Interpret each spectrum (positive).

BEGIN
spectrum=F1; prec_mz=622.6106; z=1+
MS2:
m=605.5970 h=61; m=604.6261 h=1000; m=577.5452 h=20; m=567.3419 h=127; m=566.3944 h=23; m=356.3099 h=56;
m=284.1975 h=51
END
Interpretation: The ion is C40H80NO3+. A better scan would help confirm this. Some main peaks are unassigned, so the spectrum may be mixed. Retention 58.3 min.

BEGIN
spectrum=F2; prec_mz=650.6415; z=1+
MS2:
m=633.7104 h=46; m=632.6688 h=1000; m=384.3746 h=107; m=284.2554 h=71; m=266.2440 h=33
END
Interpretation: The ion is C42H84NO3+. A better scan would help confirm this. Some main peaks are unassigned, so the spectrum may be mixed. Retention 58.4 min.

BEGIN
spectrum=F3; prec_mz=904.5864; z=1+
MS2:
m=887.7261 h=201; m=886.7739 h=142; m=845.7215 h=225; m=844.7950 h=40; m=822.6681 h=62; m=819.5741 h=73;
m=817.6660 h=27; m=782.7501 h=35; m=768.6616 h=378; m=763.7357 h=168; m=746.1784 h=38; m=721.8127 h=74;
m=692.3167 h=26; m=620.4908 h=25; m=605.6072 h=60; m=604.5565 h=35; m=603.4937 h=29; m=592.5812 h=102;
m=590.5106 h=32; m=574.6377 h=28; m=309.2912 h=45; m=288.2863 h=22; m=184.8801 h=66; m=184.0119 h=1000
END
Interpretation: Likely the lipid PI 38:4 (C47H83O13P, [M+NH4]+). Retention 58.4 min.

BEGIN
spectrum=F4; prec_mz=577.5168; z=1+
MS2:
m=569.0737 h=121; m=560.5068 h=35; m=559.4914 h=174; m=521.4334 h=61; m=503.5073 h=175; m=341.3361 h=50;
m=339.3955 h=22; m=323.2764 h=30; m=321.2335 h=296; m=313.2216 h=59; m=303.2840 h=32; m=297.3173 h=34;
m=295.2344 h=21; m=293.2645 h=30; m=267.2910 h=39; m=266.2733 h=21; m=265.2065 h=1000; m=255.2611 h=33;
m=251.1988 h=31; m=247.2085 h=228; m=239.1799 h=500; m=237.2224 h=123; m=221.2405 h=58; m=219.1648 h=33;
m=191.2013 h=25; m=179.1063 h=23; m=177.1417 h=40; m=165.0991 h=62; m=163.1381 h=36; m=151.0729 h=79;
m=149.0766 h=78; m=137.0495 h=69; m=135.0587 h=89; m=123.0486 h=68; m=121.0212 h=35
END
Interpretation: The ion is C37H69O4+. A better scan would help confirm this. Retention 58.5 min.

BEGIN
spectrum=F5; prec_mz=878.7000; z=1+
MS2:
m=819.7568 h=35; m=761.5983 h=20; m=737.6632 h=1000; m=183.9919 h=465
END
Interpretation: Best ion formula, uncertain: C52H97NO7P+. A better scan would help confirm this. Retention 58.8 min.

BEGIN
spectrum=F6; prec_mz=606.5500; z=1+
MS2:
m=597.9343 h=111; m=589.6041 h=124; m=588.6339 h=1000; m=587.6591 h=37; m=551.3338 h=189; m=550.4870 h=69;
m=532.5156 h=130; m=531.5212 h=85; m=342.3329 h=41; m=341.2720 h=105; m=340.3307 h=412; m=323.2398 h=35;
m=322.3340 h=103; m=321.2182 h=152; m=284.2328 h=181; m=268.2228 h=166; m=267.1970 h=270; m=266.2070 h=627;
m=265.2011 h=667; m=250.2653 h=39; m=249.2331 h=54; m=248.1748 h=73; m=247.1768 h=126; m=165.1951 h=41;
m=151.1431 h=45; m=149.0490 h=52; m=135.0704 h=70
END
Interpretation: Best ion formula, uncertain: C39H73O4+. The selected precursor is its M+1 isotope peak. Retention 59.0 min.

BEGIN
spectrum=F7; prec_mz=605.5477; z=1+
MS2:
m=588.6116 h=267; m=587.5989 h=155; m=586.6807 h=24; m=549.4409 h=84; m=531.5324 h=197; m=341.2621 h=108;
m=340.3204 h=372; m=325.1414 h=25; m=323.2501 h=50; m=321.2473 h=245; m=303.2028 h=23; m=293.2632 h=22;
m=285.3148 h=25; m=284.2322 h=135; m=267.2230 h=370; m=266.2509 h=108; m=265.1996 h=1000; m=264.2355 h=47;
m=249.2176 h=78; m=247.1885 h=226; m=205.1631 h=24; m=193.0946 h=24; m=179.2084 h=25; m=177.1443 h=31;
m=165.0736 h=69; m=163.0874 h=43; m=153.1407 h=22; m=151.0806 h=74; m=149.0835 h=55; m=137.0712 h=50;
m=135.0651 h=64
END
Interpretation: The ion is C39H73O4+. A better scan would help confirm this. Retention 59.2 min.

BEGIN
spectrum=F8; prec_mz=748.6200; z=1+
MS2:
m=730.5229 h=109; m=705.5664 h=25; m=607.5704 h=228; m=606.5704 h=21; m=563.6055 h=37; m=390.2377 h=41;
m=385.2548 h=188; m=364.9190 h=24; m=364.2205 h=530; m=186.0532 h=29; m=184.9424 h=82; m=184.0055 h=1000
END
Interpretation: Best ion formula, uncertain: C42H87NO7P+. A better scan would help confirm this. Retention 59.2 min.

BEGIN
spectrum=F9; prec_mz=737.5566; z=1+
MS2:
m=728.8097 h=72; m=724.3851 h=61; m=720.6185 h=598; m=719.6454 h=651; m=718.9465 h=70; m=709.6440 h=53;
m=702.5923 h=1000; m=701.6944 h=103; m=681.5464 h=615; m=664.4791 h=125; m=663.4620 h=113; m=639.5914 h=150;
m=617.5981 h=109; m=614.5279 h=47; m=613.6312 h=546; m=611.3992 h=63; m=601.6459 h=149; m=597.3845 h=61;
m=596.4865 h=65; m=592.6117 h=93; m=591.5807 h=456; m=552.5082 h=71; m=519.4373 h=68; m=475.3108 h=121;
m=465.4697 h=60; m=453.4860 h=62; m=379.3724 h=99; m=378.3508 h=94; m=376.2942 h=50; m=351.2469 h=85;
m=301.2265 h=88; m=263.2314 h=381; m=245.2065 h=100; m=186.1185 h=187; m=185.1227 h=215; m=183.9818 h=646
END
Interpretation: Best ion formula, uncertain: C42H78N2O6P+. A better scan would help confirm this. Some main peaks are unassigned, so the spectrum may be mixed. Retention 59.3 min.

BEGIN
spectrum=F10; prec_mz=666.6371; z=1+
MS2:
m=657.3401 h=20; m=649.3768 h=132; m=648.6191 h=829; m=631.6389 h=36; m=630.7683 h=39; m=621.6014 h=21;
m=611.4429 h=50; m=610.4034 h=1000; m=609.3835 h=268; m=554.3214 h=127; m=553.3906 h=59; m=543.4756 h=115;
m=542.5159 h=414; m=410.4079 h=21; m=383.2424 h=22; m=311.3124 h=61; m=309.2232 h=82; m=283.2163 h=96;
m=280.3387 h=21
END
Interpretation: Best ion formula, uncertain: C42H84NO4+. Some main peaks are unassigned, so the spectrum may be mixed. Retention 59.3 min.

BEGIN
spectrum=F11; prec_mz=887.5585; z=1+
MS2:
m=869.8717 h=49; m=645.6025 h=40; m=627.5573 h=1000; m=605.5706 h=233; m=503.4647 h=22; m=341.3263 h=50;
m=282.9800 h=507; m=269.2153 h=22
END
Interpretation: Best ion formula, uncertain: C47H84O13P+. A better scan would help confirm this. Retention 59.3 min.

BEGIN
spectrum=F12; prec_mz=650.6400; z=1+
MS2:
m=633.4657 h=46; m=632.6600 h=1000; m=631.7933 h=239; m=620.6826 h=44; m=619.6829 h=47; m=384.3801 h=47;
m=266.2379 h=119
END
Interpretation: The ion is C42H84NO3+. A better scan would help confirm this. Some main peaks are unassigned, so the spectrum may be mixed. Retention 59.4 min.

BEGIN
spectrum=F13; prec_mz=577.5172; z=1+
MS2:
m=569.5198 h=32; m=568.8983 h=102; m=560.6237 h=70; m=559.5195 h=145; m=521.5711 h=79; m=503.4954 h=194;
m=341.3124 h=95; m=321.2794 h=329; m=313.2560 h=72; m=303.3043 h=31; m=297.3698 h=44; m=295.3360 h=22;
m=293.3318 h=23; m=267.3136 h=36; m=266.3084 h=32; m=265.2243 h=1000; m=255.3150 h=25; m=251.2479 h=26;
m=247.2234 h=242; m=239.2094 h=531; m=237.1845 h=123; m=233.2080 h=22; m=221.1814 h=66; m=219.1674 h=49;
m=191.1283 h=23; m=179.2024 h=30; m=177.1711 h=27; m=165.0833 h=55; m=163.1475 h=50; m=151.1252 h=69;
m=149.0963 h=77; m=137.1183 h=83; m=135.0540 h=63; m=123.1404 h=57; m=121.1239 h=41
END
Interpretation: Best ion formula, uncertain: C37H69O4+. Retention 59.5 min.

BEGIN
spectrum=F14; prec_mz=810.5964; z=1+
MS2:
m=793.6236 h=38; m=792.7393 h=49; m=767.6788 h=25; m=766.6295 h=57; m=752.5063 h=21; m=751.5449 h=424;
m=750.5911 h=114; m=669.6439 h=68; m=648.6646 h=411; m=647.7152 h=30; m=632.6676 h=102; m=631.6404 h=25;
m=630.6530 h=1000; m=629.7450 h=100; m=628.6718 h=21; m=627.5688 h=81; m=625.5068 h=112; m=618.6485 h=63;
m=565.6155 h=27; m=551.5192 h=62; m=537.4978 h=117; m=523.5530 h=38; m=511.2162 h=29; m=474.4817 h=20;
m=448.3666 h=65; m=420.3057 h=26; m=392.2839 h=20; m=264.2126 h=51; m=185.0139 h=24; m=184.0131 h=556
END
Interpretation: Tentatively the lipid PC 38:4 (C46H85NO8P, [M]+). Estimated probability 0.58. Retention 59.5 min.
Assigned peaks: 625.5068 = C40H67NO4+•; 627.5688 = C42H75O3+ loss of C4H10NO5P; 630.6530 = C43H84NO+ loss of C3HO7P; 750.5911 = C45H83O6P+•

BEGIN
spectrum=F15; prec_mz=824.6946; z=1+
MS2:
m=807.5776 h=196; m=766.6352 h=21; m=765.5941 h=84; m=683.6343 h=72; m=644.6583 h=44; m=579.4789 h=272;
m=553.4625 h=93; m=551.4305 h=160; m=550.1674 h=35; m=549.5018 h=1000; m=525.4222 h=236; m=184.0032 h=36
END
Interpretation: Best ion formula, uncertain: C49H94NO8+. A better scan would help confirm this. Retention 59.6 min.

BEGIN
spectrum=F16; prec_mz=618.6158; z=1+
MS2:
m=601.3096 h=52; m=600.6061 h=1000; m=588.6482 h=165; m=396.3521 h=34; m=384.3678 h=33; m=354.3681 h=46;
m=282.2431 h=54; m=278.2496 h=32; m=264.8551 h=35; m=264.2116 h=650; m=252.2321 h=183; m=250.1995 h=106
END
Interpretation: Best ion formula, uncertain: C41H80NO2+. Estimated probability 0.53. Retention 59.6 min.
Assigned peaks: 252.2321 = C16H30NO+; 600.6061 = C41H78NO+ loss of H2O

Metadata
Species: Homo sapiens
MS platform: LTQ Orbitrap Velos
Preparation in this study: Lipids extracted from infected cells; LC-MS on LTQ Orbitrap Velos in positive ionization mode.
This injection: dose: MOI 5; time: 12 h post-infection; method: lipidomics, positive ionization, LTQ Orbitrap Velos; treatment: mock infection; material: cells; strain: 2B4
Title: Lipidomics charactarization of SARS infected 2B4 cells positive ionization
